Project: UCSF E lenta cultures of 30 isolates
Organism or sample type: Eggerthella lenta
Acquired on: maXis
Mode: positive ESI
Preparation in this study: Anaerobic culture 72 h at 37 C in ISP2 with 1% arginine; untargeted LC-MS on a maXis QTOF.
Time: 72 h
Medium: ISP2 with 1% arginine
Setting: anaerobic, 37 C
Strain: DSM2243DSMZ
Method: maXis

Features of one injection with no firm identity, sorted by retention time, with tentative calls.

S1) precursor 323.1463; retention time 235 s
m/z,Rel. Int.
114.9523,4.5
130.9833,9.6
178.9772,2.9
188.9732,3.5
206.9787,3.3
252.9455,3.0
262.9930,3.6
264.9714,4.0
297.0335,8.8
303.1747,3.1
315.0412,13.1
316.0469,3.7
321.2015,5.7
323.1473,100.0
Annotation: No confident match or formula.

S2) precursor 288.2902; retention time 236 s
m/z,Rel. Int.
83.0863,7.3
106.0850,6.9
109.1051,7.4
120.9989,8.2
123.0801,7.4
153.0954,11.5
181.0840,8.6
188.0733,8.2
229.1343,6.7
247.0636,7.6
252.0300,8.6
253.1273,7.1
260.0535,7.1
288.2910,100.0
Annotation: Ion formula probably C17H38NO2+.

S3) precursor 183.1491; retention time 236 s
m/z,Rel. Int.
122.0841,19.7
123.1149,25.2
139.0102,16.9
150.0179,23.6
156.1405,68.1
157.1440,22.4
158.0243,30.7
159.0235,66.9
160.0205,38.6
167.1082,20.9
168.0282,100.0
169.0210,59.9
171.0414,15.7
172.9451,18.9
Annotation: Ion formula probably C10H19N2O+. This scan alone may not settle the call. Much of the strong signal is not assigned to this ion.

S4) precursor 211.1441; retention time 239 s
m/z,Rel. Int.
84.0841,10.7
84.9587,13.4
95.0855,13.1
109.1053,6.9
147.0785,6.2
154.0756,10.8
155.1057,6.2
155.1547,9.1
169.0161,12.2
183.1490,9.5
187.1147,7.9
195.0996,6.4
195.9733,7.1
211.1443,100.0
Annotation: Losses from the precursor: CO to 183.1490. The ion is C11H19N2O2+. This scan alone may not settle the call.

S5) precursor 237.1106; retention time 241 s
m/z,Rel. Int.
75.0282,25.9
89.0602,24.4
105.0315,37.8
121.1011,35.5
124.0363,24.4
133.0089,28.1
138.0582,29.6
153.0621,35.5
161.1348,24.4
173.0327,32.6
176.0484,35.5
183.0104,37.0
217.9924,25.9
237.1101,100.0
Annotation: Ion formula probably C11H18NaO4+. This spectrum alone may not be enough to confirm it. Much of the strong signal is not assigned to this ion.

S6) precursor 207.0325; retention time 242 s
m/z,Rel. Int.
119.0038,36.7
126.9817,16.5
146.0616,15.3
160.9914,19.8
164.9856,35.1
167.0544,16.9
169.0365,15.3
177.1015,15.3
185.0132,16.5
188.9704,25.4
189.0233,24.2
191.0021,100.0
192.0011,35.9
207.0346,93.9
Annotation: Losses from the precursor: C3H6 to 164.9856, C2H6O to 160.9914.

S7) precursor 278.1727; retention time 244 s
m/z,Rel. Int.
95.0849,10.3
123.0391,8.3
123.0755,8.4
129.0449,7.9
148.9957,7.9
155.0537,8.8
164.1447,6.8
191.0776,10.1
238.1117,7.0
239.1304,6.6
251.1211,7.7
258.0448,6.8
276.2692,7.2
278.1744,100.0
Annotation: Ion formula probably C14H25NNaO3+. This ion alone may not settle the call.

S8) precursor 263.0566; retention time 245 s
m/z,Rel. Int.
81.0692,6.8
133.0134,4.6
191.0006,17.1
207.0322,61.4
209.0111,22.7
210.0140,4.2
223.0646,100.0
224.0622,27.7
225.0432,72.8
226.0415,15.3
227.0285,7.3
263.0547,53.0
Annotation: Likely siloxane background ion.
